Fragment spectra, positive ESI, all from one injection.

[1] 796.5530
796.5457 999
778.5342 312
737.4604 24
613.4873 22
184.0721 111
Likely formula C44H78NO9P ([M+H]+, ion C44H79NO9P+). Elutes at 239 s.
Annotated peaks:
  796.5457 = C44H79NO9P+ precursor
  778.5342 = C44H77NO8P+
  184.0721 = C9H12O4+•

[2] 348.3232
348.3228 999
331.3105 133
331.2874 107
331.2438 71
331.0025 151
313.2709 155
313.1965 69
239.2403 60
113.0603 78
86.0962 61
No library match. Formula: undetermined. Small ions: 113.0603 C6H9O2+, 86.0962 C5H12N+. Commonly read as 86.0962 (leucine or isoleucine immonium), though other structures fit. Elutes at 240 s.

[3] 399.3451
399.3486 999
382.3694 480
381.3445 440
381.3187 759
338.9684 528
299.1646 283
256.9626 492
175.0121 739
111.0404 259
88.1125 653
The ion is C24H47O4+. This scan alone may not settle the call. Much of the strong signal is not assigned to this ion. Elutes at 240 s.

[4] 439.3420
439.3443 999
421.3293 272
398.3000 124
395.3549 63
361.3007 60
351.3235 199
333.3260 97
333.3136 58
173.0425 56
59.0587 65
Tentative composition C26H47O5+. This ion alone may not settle the call. Elutes at 241 s.

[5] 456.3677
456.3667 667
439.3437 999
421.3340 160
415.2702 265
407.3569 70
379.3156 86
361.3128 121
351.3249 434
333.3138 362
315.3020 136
Likely formula C26H46O5 ([M+NH4]+, ion C26H50NO5+). This scan alone may not settle the call. Elutes at 241 s.
Candidates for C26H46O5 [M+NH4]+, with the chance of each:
  CCCCCCCCCCCCCCCCCC=C1CC(CO)(COC(C)=O)OC1=O 0.37
  something else 0.63
Annotated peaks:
  456.3667 = C26H50NO5+ precursor
  439.3437 = C26H47O5+
  421.3340 = C26H45O4+
  351.3249 = C23H43O2+
  333.3138 = C23H41O+

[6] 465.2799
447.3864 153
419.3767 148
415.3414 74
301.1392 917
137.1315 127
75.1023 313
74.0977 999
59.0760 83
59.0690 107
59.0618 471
Tentative composition C22H45N2O4S2+. This ion alone may not settle the call. Elutes at 241 s.

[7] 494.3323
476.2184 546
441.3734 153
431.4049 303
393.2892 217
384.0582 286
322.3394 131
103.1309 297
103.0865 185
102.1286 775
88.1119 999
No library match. Formula: undetermined. Small ions: 103.0865 C4H11N2O+, 102.1286 C6H16N+, 88.1119 C5H14N+. Elutes at 241 s.

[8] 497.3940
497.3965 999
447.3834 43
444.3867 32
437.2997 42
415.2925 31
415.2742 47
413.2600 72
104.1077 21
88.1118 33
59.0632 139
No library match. Formula: undetermined. Small ions: 104.1077 C5H14NO+, 88.1118 C5H14N+. Elutes at 241 s.

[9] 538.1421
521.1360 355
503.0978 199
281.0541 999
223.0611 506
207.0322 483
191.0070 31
Likely siloxane background ion. Elutes at 243 s.

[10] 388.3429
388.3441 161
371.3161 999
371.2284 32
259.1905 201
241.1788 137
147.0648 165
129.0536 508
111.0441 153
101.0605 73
[M+NH4]+ of C22H42O4, probably Di(2-ethylhexyl) adipate, CCCCC(CC)COC(=O)CCCCC(=O)OCC(CC)CCCC. Elutes at 253 s.
Candidates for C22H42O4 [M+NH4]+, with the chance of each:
  Di(2-ethylhexyl) adipate, CCCCC(CC)COC(=O)CCCCC(=O)OCC(CC)CCCC 0.85
  Dioctyl adipate, CCCCCCCCOC(=O)CCCCC(=O)OCCCCCCCC 0.07
  something else 0.08
Annotated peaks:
  388.3441 = C22H46NO4+ precursor
  371.3161 = C22H43O4+
  259.1905 = C14H27O4+
  147.0648 = C6H11O4+
  111.0441 = C6H7O2+
  101.0605 = C5H9O2+

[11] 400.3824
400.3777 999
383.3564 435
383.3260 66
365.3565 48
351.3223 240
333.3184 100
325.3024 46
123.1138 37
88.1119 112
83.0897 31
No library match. Formula: undetermined. Mass differences fit NH3 to 383.3564. Small ions: 88.1119 C5H14N+. Elutes at 253 s.

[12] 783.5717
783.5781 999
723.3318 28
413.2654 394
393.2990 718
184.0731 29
Likely formula C46H80O8 ([M+Na]+, ion C46H80NaO8+). Elutes at 255 s.
Annotated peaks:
  783.5781 = C46H80NaO8+ precursor
  413.2654 = C24H38NaO4+

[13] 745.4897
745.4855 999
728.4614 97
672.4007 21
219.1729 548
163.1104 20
[M+NH4]+ of C44H61N3O6; best candidate, uncertain: CC(C)(C)c1cc(Cn2c(=O)n(Cc3cc(C(C)(C)C)c(O)c(C(C)(C)C)c3)c(=O)n(Cc3cc(C(C)(C)C)c(O)c(C(C)(C)C)c3)c2=O)ccc1O. Class: Benzene and substituted derivatives. Elutes at 257 s.
Candidates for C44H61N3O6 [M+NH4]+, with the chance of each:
  CC(C)(C)c1cc(Cn2c(=O)n(Cc3cc(C(C)(C)C)c(O)c(C(C)(C)C)c3)c(=O)n(Cc3cc(C(C)(C)C)c(O)c(C(C)(C)C)c3)c2=O)ccc1O 0.67
  something else 0.33
Annotated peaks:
  745.4855 = C44H65N4O6+ precursor
  728.4614 = C44H62N3O6+
  219.1729 = C13H21N3+•

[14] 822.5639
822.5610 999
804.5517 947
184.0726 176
Likely the lipid PC 38:6;O (C46H80NO9P, [M+H]+). Elutes at 258 s.
Annotated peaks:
  822.5610 = C46H81NO9P+ precursor
  804.5517 = C46H79NO8P+
  184.0726 = C5H15NO4P+

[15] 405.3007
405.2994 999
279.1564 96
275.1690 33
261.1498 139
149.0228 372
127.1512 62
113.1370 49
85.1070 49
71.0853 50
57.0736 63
Likely formula C25H40O4 ([M+H]+, ion C25H41O4+). This scan alone may not settle the call. Elutes at 261 s.
Candidates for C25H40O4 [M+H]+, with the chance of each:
  CC(C)CCCCCCOC(=O)c1ccccc1C(=O)OCCCCCC(C)C 0.14
  2-O-(6-methylheptyl) 1-O-nonyl benzene-1,2-dicarboxylate, CCCCCCCCCOC(=O)c1ccccc1C(=O)OCCCCCC(C)C 0.09
  2-(15-methylhexadecoxycarbonyl)benzoic acid, CC(C)CCCCCCCCCCCCCCOC(=O)c1ccccc1C(=O)O 0.06
  2-(14-methylhexadecoxycarbonyl)benzoic acid, CCC(C)CCCCCCCCCCCCCOC(=O)c1ccccc1C(=O)O 0.04
  2-O-nonyl 1-O-octyl benzene-1,2-dicarboxylate, CCCCCCCCCOC(=O)c1ccccc1C(=O)OCCCCCCCC 0.04
  something else 0.63
Annotated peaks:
  405.2994 = C25H41O4+ precursor
  261.1498 = C16H21O3+
  149.0228 = C8H5O3+
  71.0853 = C5H11+

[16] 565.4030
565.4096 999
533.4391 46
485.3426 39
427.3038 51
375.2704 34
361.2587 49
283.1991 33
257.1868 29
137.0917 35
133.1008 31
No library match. Formula: undetermined. Small ions: 133.1008 C10H13+. Elutes at 262 s.

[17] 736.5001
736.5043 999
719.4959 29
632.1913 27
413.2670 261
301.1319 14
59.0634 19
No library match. Tentative formulas, best first: C41H70NO10+ (score 0.14, explains 68%). Elutes at 262 s.

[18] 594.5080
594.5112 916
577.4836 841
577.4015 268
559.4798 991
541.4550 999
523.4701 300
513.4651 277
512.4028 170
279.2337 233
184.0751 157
Tentative composition C36H68NO5+. Elutes at 265 s.

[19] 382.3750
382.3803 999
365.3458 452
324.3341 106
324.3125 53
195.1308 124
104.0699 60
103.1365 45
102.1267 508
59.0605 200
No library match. Formula: undetermined. Small ions: 104.0699 C4H10NO2+, 59.0605 C2H7N2+. Elutes at 267 s.

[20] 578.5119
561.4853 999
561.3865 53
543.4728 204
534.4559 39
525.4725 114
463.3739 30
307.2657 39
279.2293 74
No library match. Tentative formulas, best first: C34H69NNaO4+ (score 0.10, explains 58%). Mass differences fit NH3 to 561.4853, H2O + NH3 to 543.4728. Elutes at 272 s.

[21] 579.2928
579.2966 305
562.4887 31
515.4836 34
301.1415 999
Tentative composition C32H44NaO8+. Elutes at 273 s.
Annotated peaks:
  579.2966 = C32H44NaO8+ precursor
  301.1415 = C16H22NaO4+

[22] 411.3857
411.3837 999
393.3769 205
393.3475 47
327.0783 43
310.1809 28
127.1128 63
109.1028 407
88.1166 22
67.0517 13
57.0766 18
The ion is C26H51O3+. This scan alone may not settle the call. Elutes at 276 s.

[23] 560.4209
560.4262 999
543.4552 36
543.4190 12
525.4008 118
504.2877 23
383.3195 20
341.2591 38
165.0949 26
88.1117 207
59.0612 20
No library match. Formula: undetermined. Small ions: 88.1117 C5H14N+, 59.0612 C2H7N2+. Elutes at 278 s.

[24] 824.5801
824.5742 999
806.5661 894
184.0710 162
Tentative composition C46H83NO9P+. Elutes at 278 s.
Annotated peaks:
  824.5742 = C46H83NO9P+ precursor
  806.5661 = C46H81NO8P+

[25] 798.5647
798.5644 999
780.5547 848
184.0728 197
A weak lead: PC 36:4;O, C44H80NO9P, [M+H]+. Elutes at 283 s.
Annotated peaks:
  798.5644 = C44H81NO9P+ precursor
  780.5547 = C44H79NO8P+
  184.0728 = C5H15NO4P+

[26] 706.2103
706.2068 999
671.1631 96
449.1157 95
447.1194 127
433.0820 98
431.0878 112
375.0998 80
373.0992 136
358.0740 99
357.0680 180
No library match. Formula: undetermined. Elutes at 285 s.

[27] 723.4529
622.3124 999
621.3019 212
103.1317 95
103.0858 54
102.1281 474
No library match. Formula: undetermined. Small ions: 103.0858 C4H11N2O+, 102.1281 C6H16N+. Elutes at 285 s.

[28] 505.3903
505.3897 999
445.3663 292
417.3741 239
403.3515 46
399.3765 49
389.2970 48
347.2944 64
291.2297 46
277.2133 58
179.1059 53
Tentative composition C31H53O5+. This scan alone may not settle the call. Elutes at 295 s.
Annotated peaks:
  505.3897 = C31H53O5+ precursor
  445.3663 = C29H49O3+
  417.3741 = C28H49O2+
  347.2944 = C23H39O2+
  179.1059 = C11H15O2+

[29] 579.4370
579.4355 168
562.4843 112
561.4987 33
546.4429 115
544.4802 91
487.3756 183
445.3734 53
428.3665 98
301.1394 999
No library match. Tentative formulas, best first: C33H59N2O6+ (score 0.18, explains 64%). Elutes at 296 s.

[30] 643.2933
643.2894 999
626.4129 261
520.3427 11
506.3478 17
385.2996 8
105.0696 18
Tentative composition C33H50NaO7P2+. This ion alone may not settle the call. Elutes at 296 s.

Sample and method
Sample: method: positive mode QTOF lipidomics; run type: pooled QC
Dataset: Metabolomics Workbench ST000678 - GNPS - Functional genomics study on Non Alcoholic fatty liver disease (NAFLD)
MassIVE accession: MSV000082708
